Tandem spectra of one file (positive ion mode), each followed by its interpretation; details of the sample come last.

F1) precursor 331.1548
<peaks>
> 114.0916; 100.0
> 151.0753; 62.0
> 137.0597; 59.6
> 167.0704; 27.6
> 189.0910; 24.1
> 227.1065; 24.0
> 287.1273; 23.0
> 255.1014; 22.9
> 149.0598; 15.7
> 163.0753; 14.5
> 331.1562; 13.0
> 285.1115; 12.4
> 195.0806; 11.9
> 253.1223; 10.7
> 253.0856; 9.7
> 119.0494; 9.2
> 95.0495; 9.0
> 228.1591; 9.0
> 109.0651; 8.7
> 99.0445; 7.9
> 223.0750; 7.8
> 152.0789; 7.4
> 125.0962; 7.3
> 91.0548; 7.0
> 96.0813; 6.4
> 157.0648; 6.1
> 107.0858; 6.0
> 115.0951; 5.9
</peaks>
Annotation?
C19H23O5+; most likely C19H22O5 as [M+H]+. No structure assigned. (p = 0.90). Retention 186 s.
Annotated peaks: 91.0548 C7H7+; 95.0495 C6H7O+; 99.0445 C5H7O2+; 107.0858 C8H11+; 109.0651 C7H9O+; 119.0494 C8H7O+; 125.0962 C8H13O+; 137.0597 C8H9O2+; 149.0598 C9H9O2+; 151.0753 C9H11O2+; 157.0648 C11H9O+; 163.0753 C10H11O2+; 167.0704 C9H11O3+; 189.0910 C12H13O2+; 195.0806 C14H11O+; 227.1065 C15H15O2+; 253.0856 C16H13O3+ (C3H10O2 lost); 253.1223 C17H17O2+ (C2H6O3 lost); 255.1014 C16H15O3+ (C3H8O2 lost); 285.1115 C17H17O4+ (C2H6O lost); 287.1273 C17H19O4+ (C2H4O lost); 331.1562 C19H23O5+ precursor

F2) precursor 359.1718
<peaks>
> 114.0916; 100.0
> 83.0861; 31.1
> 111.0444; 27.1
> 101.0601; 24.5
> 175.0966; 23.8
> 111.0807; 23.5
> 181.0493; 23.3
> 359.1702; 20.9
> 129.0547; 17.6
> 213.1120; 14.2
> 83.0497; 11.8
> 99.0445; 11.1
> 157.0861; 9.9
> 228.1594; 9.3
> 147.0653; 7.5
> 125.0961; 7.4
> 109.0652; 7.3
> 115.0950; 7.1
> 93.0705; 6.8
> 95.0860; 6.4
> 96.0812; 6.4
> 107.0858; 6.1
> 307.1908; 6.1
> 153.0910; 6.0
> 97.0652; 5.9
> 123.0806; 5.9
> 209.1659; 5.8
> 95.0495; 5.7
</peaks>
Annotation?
Ion formula probably C17H27O8+. A better scan would help confirm this. (p = 0.70). Retention 187 s.
Annotated peaks: 83.0497 C5H7O+; 83.0861 C6H11+; 93.0705 C7H9+; 95.0495 C6H7O+; 95.0860 C7H11+; 97.0652 C6H9O+; 99.0445 C5H7O2+; 101.0601 C5H9O2+; 107.0858 C8H11+; 109.0652 C7H9O+; 111.0444 C6H7O2+; 111.0807 C7H11O+; 123.0806 C8H11O+; 125.0961 C8H13O+; 129.0547 C6H9O3+; 147.0653 C6H11O4+; 153.0910 C9H13O2+; 157.0861 C8H13O3+; 175.0966 C8H15O4+; 181.0493 C9H9O4+; 213.1120 C11H17O4+; 359.1702 C17H27O8+ precursor

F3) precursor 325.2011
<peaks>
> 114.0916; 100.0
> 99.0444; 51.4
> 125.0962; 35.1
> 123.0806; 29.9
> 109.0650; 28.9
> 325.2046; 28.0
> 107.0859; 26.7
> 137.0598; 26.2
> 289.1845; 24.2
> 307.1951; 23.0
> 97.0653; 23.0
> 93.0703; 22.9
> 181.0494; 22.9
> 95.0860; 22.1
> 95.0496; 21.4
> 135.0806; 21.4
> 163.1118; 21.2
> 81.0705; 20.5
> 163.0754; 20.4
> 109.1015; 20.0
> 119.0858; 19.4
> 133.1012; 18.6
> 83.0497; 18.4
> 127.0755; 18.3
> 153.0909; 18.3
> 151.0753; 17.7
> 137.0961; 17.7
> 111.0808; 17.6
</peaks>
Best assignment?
C18H29O5+; most likely C18H28O5 as [M+H]+. No structure assigned. (p = 0.86). Retention 188 s.
Annotated peaks: 81.0705 C6H9+; 83.0497 C5H7O+; 93.0703 C7H9+; 95.0496 C6H7O+; 95.0860 C7H11+; 97.0653 C6H9O+; 99.0444 C5H7O2+; 107.0859 C8H11+; 109.0650 C7H9O+; 109.1015 C8H13+; 111.0808 C7H11O+; 119.0858 C9H11+; 123.0806 C8H11O+; 125.0962 C8H13O+; 127.0755 C7H11O2+; 137.0598 C8H9O2+; 137.0961 C9H13O+; 151.0753 C9H11O2+; 153.0909 C9H13O2+; 163.0754 C10H11O2+; 163.1118 C11H15O+; 181.0494 C9H9O4+; 325.2046 C18H29O5+ precursor

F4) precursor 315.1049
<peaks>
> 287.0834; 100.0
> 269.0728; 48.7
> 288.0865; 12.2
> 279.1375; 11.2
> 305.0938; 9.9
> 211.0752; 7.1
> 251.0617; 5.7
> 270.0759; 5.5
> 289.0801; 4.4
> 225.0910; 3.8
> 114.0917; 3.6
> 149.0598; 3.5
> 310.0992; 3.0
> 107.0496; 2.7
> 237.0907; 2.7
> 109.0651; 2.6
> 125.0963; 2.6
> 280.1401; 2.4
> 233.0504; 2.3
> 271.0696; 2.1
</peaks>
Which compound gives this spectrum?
Reads as metal adduct ion. (p = 0.50). Retention 189 s.

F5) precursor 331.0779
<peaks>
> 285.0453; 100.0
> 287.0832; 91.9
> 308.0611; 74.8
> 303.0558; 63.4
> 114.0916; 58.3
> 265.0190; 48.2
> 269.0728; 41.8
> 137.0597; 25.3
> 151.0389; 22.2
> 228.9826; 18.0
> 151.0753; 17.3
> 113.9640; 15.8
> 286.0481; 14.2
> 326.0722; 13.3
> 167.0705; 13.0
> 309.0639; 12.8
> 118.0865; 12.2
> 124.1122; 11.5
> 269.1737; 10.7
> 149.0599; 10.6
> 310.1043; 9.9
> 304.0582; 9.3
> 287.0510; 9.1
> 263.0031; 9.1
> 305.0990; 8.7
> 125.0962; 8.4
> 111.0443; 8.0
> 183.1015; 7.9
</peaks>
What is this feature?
Low-mass fragments fit 125.0962 C8H13O+, 124.1122 C8H14N+, 118.0865 C5H12NO2+, 114.0916 C6H12NO+, 111.0443 C6H7O2+. Retention 190 s.

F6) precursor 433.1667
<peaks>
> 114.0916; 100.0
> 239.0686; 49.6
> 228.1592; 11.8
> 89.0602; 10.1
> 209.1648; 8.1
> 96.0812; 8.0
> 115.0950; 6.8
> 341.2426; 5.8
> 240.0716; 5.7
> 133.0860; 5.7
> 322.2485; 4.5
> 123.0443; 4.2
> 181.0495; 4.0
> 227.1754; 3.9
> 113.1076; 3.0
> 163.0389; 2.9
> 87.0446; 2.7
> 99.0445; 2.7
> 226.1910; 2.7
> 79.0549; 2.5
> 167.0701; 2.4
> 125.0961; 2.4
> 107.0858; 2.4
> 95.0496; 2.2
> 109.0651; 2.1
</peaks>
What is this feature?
Low-mass fragments fit 114.0916 C6H12NO+, 96.0812 C6H10N+, 89.0602 C4H9O2+. Retention 190 s.

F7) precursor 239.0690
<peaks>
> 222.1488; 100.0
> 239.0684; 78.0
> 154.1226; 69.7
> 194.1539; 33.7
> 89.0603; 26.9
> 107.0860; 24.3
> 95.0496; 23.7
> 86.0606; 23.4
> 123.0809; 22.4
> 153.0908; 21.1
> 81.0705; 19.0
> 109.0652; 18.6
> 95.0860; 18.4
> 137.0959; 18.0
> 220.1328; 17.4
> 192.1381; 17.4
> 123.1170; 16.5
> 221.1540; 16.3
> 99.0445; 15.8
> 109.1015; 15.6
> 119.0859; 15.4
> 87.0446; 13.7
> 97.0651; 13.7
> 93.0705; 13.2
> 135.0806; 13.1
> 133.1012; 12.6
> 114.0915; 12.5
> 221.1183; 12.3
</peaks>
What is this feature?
Low-mass fragments fit 119.0859 C9H11+, 114.0915 C6H12NO+, 109.0652 C7H9O+, 99.0445 C5H7O2+, 97.0651 C6H9O+, 95.0860 C7H11+, 95.0496 C6H7O+, 93.0705 C7H9+, 89.0603 C4H9O2+, 87.0446 C4H7O2+, 86.0606 C4H8NO+, 81.0705 C6H9+. Commonly read as 89.0603 (polyethylene glycol unit), though other structures fit. Retention 192 s.

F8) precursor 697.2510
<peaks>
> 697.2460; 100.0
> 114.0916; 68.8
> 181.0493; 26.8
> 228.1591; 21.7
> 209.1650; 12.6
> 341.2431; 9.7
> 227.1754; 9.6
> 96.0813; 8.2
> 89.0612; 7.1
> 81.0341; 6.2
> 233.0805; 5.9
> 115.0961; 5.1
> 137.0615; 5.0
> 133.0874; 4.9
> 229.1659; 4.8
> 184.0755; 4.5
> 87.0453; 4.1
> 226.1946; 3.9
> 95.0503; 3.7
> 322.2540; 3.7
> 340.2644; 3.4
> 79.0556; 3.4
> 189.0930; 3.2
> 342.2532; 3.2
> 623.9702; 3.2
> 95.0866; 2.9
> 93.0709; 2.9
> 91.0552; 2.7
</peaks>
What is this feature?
Low-mass fragments fit 114.0916 C6H12NO+, 96.0813 C6H10N+, 81.0341 C5H5O+. Retention 192 s.

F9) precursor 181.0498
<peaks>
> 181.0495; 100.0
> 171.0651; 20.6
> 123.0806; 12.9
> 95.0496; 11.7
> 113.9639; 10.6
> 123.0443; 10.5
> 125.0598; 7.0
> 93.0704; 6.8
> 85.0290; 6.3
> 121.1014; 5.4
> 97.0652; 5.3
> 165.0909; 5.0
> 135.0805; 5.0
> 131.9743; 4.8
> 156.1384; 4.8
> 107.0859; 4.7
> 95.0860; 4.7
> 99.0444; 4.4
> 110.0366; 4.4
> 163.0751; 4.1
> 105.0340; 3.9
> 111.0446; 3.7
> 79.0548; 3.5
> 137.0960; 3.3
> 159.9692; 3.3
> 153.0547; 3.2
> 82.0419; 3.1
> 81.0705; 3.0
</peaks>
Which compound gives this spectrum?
The ion is C9H9O4+. Retention 193 s.

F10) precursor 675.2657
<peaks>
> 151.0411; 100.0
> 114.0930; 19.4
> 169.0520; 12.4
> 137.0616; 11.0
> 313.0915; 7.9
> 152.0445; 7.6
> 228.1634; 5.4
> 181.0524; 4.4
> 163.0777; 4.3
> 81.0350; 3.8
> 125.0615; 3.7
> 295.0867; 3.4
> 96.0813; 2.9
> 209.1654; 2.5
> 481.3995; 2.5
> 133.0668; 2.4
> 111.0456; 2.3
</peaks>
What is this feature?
No confident match or formula. Retention 195 s.

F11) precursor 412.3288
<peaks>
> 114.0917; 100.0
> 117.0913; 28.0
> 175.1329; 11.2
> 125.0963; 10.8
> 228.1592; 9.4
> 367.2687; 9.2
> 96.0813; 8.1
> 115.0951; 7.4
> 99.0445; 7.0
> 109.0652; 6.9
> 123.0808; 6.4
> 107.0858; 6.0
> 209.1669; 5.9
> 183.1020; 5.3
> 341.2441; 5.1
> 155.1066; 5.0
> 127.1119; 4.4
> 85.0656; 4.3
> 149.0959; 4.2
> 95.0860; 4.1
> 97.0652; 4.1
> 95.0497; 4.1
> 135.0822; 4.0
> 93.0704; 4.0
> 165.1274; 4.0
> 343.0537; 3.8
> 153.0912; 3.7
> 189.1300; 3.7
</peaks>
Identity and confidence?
Low-mass fragments fit 125.0963 C8H13O+, 123.0808 C8H11O+, 117.0913 C6H13O2+, 114.0917 C6H12NO+, 109.0652 C7H9O+, 107.0858 C8H11+, 99.0445 C5H7O2+, 96.0813 C6H10N+. Retention 195 s.

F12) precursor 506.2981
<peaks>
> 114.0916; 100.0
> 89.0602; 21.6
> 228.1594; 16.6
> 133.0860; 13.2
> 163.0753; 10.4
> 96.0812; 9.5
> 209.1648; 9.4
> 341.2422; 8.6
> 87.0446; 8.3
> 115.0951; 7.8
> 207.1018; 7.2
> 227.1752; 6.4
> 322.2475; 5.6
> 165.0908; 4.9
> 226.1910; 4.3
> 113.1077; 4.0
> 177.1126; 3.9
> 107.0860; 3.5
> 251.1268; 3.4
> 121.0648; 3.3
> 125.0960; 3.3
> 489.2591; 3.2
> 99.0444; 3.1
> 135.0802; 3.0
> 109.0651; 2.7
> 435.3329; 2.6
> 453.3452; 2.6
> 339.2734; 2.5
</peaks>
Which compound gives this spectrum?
Low-mass fragments fit 114.0916 C6H12NO+, 96.0812 C6H10N+, 89.0602 C4H9O2+, 87.0446 C4H7O2+. Commonly read as 89.0602 (polyethylene glycol unit), though other structures fit. Retention 197 s.

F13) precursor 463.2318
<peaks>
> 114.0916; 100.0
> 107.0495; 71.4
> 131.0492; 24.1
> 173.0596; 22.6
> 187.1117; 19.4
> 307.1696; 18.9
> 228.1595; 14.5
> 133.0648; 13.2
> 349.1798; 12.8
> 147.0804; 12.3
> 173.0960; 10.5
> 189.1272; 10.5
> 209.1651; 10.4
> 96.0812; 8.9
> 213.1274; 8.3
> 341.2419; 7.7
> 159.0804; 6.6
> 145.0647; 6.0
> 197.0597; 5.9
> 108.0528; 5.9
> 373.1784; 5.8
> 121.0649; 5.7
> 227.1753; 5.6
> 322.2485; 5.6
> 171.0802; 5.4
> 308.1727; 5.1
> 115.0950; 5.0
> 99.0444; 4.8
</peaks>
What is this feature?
The ion is C25H35O8+. (p = 0.93). Retention 198 s.
Annotated peaks: 99.0444 C5H7O2+; 107.0495 C7H7O+; 121.0649 C8H9O+; 131.0492 C9H7O+; 133.0648 C9H9O+; 145.0647 C10H9O+; 147.0804 C10H11O+; 159.0804 C11H11O+; 171.0802 C12H11O+; 173.0596 C11H9O2+; 173.0960 C12H13O+; 187.1117 C13H15O+; 189.1272 C13H17O+; 197.0597 C13H9O2+; 213.1274 C15H17O+; 349.1798 C23H25O3+

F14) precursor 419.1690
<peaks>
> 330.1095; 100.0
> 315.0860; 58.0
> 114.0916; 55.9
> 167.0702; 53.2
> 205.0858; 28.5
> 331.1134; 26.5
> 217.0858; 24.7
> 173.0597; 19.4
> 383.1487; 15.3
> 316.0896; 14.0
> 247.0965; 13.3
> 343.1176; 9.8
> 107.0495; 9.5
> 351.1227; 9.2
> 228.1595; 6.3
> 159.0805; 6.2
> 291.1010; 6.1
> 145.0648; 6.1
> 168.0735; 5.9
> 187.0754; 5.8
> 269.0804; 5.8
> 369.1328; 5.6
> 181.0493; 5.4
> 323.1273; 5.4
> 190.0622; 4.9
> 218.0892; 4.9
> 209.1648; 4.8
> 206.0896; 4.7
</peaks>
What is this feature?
Likely syringaresinol, COc1cc(C2OCC3C(c4cc(OC)c(O)c(OC)c4)OCC23)cc(OC)c1O or a close isomer (C22H26O8, [M+H]+). (p = 0.78). Retention 199 s.
Annotated peaks: 107.0495 C7H7O+; 145.0648 C10H9O+; 159.0805 C11H11O+; 167.0702 C9H11O3+; 173.0597 C11H9O2+; 181.0493 C9H9O4+; 187.0754 C12H11O2+; 205.0858 C12H13O3+; 217.0858 C13H13O3+; 247.0965 C14H15O4+; 269.0804 C16H13O4+; 291.1010 C19H15O3+; 315.0860 C17H15O6+; 323.1273 C20H19O4+ (C2H8O4 lost); 330.1095 C18H18O6+•; 343.1176 C19H19O6+ (C3H8O2 lost); 351.1227 C21H19O5+ (CH8O3 lost); 369.1328 C21H21O6+ (CH6O2 lost); 383.1487 C22H23O6+ (2 H2O lost)
Possible structures for C22H26O8 [M+H]+ (probability): 0.33 syringaresinol, COc1cc(C2OCC3C(c4cc(OC)c(O)c(OC)c4)OCC23)cc(OC)c1O; 0.67 something else

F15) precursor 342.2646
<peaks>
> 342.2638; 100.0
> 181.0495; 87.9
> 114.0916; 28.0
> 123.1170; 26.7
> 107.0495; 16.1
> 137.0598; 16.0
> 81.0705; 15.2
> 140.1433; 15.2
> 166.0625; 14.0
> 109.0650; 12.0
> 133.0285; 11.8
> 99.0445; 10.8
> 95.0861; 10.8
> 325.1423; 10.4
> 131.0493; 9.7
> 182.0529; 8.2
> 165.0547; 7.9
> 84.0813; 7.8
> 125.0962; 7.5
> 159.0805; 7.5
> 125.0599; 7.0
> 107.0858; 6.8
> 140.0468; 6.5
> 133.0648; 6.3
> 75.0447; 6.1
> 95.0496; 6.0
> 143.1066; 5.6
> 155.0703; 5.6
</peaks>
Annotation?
Ion formula probably C19H36NO4+. (p = 0.58). Retention 199 s.
Annotated peaks: 75.0447 C3H7O2+; 81.0705 C6H9+; 84.0813 C5H10N+; 95.0496 C6H7O+; 95.0861 C7H11+; 99.0445 C5H7O2+; 107.0495 C7H7O+; 107.0858 C8H11+; 109.0650 C7H9O+; 114.0916 C6H12NO+; 123.1170 C9H15+; 125.0599 C7H9O2+; 125.0962 C8H13O+; 131.0493 C9H7O+; 133.0285 C8H5O2+; 133.0648 C9H9O+; 137.0598 C8H9O2+; 140.1433 C9H18N+; 143.1066 C8H15O2+; 155.0703 C8H11O3+; 159.0805 C11H11O+; 165.0547 C9H9O3+; 166.0625 C9H10O3+•; 342.2638 C19H36NO4+ precursor

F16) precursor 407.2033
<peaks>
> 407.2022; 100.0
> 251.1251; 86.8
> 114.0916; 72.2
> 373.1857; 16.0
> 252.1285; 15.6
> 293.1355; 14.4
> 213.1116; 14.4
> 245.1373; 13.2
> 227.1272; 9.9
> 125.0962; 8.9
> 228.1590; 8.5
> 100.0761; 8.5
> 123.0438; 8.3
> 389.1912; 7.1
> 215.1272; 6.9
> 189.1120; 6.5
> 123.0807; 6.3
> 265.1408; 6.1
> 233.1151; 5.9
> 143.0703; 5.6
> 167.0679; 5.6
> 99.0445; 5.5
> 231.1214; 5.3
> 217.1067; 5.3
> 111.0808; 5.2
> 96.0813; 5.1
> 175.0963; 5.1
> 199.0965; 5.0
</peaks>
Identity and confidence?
Low-mass fragments fit 125.0962 C8H13O+, 123.0807 C8H11O+, 114.0916 C6H12NO+, 111.0808 C7H11O+, 100.0761 C5H10NO+, 99.0445 C5H7O2+, 96.0813 C6H10N+. Retention 200 s.

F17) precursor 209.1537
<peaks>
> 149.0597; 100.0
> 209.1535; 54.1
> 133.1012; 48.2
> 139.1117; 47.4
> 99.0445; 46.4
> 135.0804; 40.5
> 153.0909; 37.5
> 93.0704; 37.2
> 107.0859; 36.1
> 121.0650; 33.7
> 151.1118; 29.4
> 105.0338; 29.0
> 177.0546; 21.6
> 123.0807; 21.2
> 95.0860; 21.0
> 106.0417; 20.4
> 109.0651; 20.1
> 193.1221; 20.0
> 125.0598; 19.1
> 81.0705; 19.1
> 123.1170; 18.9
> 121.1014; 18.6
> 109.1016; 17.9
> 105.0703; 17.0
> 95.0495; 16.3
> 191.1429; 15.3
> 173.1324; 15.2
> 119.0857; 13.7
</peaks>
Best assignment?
C13H21O2+; most likely C13H20O2 as [M+H]+. No structure assigned. (p = 0.88). Retention 200 s.
Annotated peaks: 81.0705 C6H9+; 93.0704 C7H9+; 95.0495 C6H7O+; 95.0860 C7H11+; 99.0445 C5H7O2+; 105.0338 C7H5O+; 105.0703 C8H9+; 106.0417 C7H6O+•; 107.0859 C8H11+; 109.0651 C7H9O+; 109.1016 C8H13+; 119.0857 C9H11+ (C4H10O2 lost); 121.0650 C8H9O+ (C5H12O lost); 121.1014 C9H13+ (C4H8O2 lost); 123.0807 C8H11O+ (C5H10O lost); 123.1170 C9H15+ (C4H6O2 lost); 125.0598 C7H9O2+ (C6H12 lost); 139.1117 C9H15O+ (C4H6O lost); 151.1118 C10H15O+ (C3H6O lost); 153.0909 C9H13O2+ (C4H8 lost); 173.1324 C13H17+ (2 H2O lost); 191.1429 C13H19O+ (H2O lost); 193.1221 C12H17O2+ (CH4 lost); 209.1535 C13H21O2+ precursor
Possible structures for C13H20O2 [M+H]+ (probability): 0.06 hydroxy-beta-ionone, CC(=O)C=CC1=C(C)CC(O)CC1(C)C; 0.04 CC(=O)C=CC12OC1(C)CCCC2(C)C; 0.90 something else

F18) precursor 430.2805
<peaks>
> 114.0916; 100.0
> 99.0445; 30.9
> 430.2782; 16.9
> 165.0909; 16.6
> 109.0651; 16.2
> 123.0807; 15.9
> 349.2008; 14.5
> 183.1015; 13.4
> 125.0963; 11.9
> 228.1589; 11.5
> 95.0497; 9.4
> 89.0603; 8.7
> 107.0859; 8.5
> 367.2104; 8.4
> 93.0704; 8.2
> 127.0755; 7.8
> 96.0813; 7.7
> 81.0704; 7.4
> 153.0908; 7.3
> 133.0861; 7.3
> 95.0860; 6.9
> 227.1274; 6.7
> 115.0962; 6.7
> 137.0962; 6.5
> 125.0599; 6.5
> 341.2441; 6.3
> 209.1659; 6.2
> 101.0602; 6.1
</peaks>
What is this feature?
The ion is C22H40NO7+. A better scan would help confirm this. (p = 0.93). Retention 201 s.
Annotated peaks: 81.0704 C6H9+; 89.0603 C4H9O2+; 93.0704 C7H9+; 95.0497 C6H7O+; 95.0860 C7H11+; 99.0445 C5H7O2+; 101.0602 C5H9O2+; 107.0859 C8H11+; 109.0651 C7H9O+; 123.0807 C8H11O+; 125.0599 C7H9O2+; 125.0963 C8H13O+; 127.0755 C7H11O2+; 137.0962 C9H13O+; 153.0908 C9H13O2+; 165.0909 C10H13O2+; 183.1015 C10H15O3+; 227.1274 C12H19O4+; 228.1589 C12H22NO3+; 349.2008 C20H29O5+ (C2H11NO2 lost); 367.2104 C20H31O6+ (C2H9NO lost); 430.2782 C22H40NO7+ precursor

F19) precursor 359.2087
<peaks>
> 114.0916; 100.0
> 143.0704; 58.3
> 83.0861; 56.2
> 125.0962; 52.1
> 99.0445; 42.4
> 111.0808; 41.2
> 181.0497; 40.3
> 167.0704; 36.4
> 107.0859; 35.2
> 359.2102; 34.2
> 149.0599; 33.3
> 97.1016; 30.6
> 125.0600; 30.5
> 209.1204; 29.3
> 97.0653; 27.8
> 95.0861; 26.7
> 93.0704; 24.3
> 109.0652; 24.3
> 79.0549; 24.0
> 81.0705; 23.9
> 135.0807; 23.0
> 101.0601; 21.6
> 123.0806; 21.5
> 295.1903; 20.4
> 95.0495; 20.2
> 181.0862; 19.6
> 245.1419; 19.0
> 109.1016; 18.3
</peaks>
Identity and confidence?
Low-mass fragments fit 125.0962 C8H13O+, 125.0600 C7H9O2+, 123.0806 C8H11O+, 114.0916 C6H12NO+, 111.0808 C7H11O+, 109.1016 C8H13+, 109.0652 C7H9O+, 107.0859 C8H11+, 101.0601 C5H9O2+, 99.0445 C5H7O2+, 97.1016 C7H13+, 97.0653 C6H9O+, 95.0861 C7H11+, 95.0495 C6H7O+, 93.0704 C7H9+, 83.0861 C6H11+, 81.0705 C6H9+, 79.0549 C6H7+. Retention 201 s.

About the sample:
Listed for the study as a whole: Homo sapiens, environmental samples
Instrument: Orbitrap (Q-Exactive)
Study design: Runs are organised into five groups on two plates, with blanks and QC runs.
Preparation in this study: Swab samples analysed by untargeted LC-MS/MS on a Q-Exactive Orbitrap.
Material: swab
Repository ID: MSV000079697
